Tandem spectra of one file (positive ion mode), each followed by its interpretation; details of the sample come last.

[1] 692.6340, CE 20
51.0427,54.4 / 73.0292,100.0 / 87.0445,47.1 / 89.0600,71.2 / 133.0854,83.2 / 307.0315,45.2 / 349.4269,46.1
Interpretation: Ion formula probably C47H82NO2+. This scan alone may not settle the call. Elutes at 1.8 min.

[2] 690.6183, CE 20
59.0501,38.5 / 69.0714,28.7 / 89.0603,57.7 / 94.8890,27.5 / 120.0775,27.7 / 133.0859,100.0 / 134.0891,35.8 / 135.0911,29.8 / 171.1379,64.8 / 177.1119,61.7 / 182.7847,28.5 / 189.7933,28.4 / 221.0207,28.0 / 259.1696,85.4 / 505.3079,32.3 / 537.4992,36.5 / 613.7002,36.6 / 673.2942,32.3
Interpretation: Ion formula probably C47H80NO2+. This scan alone may not settle the call. Some main peaks are unassigned, so the spectrum may be mixed. Elutes at 1.9 min.

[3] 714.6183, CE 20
59.0500,93.6 (C3H7O+) / 124.1172,76.5 / 133.0859,100.0 / 175.1335,98.3 / 193.1798,74.0 / 416.8118,82.1 / 635.0458,75.4
Interpretation: Ion formula probably C47H81NNaO2+. This ion alone may not settle the call. (p = 0.70). Elutes at 1.9 min.

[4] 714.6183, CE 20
59.0501,100.0 (C3H7O+) / 89.0600,95.1 / 141.0368,82.3 / 204.0297,88.9
Interpretation: Ion formula probably C47H81NNaO2+. This ion alone may not settle the call. (p = 0.64). Elutes at 1.8 min.

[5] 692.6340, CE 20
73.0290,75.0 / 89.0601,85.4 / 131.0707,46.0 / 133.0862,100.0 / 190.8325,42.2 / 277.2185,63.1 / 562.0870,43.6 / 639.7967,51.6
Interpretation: Ion formula probably C47H82NO2+. This scan alone may not settle the call. Some main peaks are unassigned, so the spectrum may be mixed. Elutes at 1.8 min.

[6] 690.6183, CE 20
59.0502,46.7 (C3H7O+) / 69.0192,38.2 / 89.0604,87.2 / 133.0861,91.2 / 161.9875,37.4 / 171.1383,100.0 (C10H19O2+) / 258.1859,33.6 (C17H24NO+) / 259.1695,60.6 (C17H23O2+) / 367.6650,44.3 / 431.1349,42.3 / 525.6353,40.5
Interpretation: Ion formula probably C47H80NO2+. This scan alone may not settle the call. (p = 0.73). Elutes at 1.8 min.

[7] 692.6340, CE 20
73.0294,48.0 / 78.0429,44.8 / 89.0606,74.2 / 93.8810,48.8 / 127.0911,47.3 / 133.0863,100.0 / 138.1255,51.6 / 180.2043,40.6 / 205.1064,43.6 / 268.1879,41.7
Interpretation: Ion formula probably C47H82NO2+. This scan alone may not settle the call. Some main peaks are unassigned, so the spectrum may be mixed. Elutes at 1.8 min.

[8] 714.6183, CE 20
59.0501,91.3 (C3H7O+) / 68.0010,53.6 / 89.0606,72.8 / 133.0860,100.0 / 199.1327,72.7 / 331.9678,60.2 / 533.6028,63.2 (C38H77+) / 549.3897,64.9
Interpretation: Ion formula probably C47H81NNaO2+. This ion alone may not settle the call. (p = 0.67). Elutes at 1.9 min.

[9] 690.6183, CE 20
59.0501,36.2 (C3H7O+) / 73.0293,24.0 (C3H5O2+) / 87.0448,32.8 (C4H7O2+) / 89.0603,92.9 / 117.0914,31.0 (C6H13O2+) / 133.0860,72.4 / 171.1375,36.2 (C10H19O2+) / 221.0246,24.3 / 259.1692,100.0 (C17H23O2+) / 259.9118,27.5 / 322.7152,28.9 / 377.4002,28.1 / 543.2925,29.6
Interpretation: Ion formula probably C47H80NO2+. (p = 0.64). Elutes at 1.9 min.

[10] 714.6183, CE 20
59.0501,100.0 (C3H7O+) / 89.0601,63.2 / 126.9509,71.6 / 130.9855,56.2 / 133.0856,76.2 / 175.1701,64.0 (C10H23O2+) / 245.8680,54.1 / 550.5911,61.9 (C37H76NO+)
Interpretation: Ion formula probably C47H81NNaO2+. This ion alone may not settle the call. (p = 0.72). Elutes at 1.9 min.

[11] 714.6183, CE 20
59.0498,100.0 (C3H7O+) / 89.0603,87.1 / 133.0856,66.7 / 708.3715,67.5
Interpretation: Ion formula probably C47H81NNaO2+. This ion alone may not settle the call. (p = 0.72). Elutes at 1.9 min.

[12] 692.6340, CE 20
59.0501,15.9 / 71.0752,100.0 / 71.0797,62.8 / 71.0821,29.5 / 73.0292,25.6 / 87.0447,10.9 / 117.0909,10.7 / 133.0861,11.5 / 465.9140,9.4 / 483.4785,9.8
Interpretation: Ion formula probably C47H82NO2+. This scan alone may not settle the call. Some main peaks are unassigned, so the spectrum may be mixed. Elutes at 1.9 min.

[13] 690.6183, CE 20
59.0499,28.3 (C3H7O+) / 73.0290,28.0 (C3H5O2+) / 74.8900,25.5 / 87.0443,32.6 (C4H7O2+) / 89.0603,100.0 / 133.0862,68.5 / 171.1384,62.8 (C10H19O2+) / 177.1124,48.7 / 259.1684,50.4 (C17H23O2+) / 337.2560,26.5 / 505.3154,34.8 / 543.2984,31.2 / 636.2147,26.6
Interpretation: Ion formula probably C47H80NO2+. (p = 0.64). Elutes at 1.9 min.
Possible structures for C47H76O2 [M+NH4]+ (probability): 0.30 CCC=CCC=CCC=CCC=CCCCCCC(=O)OC1CCC2(C)C(=CCC3C2CCC2(C)C(C(C)CCC(C)C(C)C)CCC32)C1; 0.11 SE 29:1/18:4, CCC=CCC=CCC=CCC=CCCCCC(=O)OC1CCC2(C)C(=CCC3C2CCC2(C)C(C(C)CCC(CC)C(C)C)CCC32)C1; 0.59 none of these

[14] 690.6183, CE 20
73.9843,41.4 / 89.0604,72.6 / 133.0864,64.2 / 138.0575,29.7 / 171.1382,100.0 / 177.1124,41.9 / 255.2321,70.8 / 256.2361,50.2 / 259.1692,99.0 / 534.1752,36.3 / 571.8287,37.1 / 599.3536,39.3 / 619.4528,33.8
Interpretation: Ion formula probably C47H80NO2+. This scan alone may not settle the call. Some main peaks are unassigned, so the spectrum may be mixed. Elutes at 1.8 min.

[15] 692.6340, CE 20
50.9647,35.8 / 59.0501,85.0 (C3H7O+) / 71.8854,40.5 / 73.0292,98.0 (C3H5O2+) / 87.0448,55.9 (C4H7O2+) / 89.0604,60.1 / 117.0916,52.1 (C6H13O2+) / 133.0860,100.0 / 142.1293,39.1 / 210.9408,36.5 / 277.2144,45.3 (C18H29O2+) / 449.8340,43.5 / 625.4722,47.0
Interpretation: Ion C47H82NO2+, likely [M+NH4]+ of C47H78O2; structure open. (p = 0.70). Elutes at 1.9 min.

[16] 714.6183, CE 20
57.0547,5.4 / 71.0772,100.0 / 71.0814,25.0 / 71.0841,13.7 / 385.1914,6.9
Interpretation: Ion formula probably C47H81NNaO2+. This ion alone may not settle the call. Some main peaks are unassigned, so the spectrum may be mixed. Elutes at 1.8 min.

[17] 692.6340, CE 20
59.0501,64.0 (C3H7O+) / 73.0292,100.0 (C3H5O2+) / 87.0445,51.1 (C4H7O2+) / 89.0604,97.2 / 117.0921,46.9 (C6H13O2+) / 133.0858,89.7 / 138.0764,47.0 / 151.8873,39.0 / 277.2157,63.9 (C18H29O2+)
Interpretation: Ion formula probably C47H82NO2+. (p = 0.56). Elutes at 1.9 min.
Possible structures for C47H78O2 [M+NH4]+ (probability): 0.06 CCCCCC=CCC=CCC=CCCCCC(=O)OC1CCC2(C)C(=CCC3C2CCC2(C)C(C(C)CCC(CC)C(C)C)CCC32)C1; 0.05 CCCCCC=CCC=CCC=CCC=CCCCC(=O)OC1CCC2(C)C(CCC3C2CCC2(C)C(C(C)CCCC(C)C)CCC32)C1; 0.89 none of these

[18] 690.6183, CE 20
53.9959,25.0 / 59.0500,51.9 (C3H7O+) / 89.0601,54.1 / 116.9771,25.8 / 117.0914,41.6 (C6H13O2+) / 133.0859,100.0 / 166.9510,27.0 / 171.1382,73.6 (C10H19O2+) / 246.0065,28.3 / 255.2315,43.4 (C16H31O2+) / 256.2353,30.8 / 259.1688,77.1 (C17H23O2+) / 475.9442,29.5
Interpretation: Ion formula probably C47H80NO2+. (p = 0.64). Elutes at 1.8 min.

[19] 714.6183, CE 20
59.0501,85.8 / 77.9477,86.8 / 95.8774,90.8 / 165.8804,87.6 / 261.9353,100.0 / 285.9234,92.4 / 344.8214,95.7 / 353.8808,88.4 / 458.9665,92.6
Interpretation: Ion formula probably C47H81NNaO2+. This ion alone may not settle the call. Some main peaks are unassigned, so the spectrum may be mixed. Elutes at 1.8 min.

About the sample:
Organism or sample type: Homo sapiens
MS platform: Thermo Q Exactive Plus Orbitrap
Material: adipose tissue
Clinical group: obese
Sample: depot location: Visceral
Project: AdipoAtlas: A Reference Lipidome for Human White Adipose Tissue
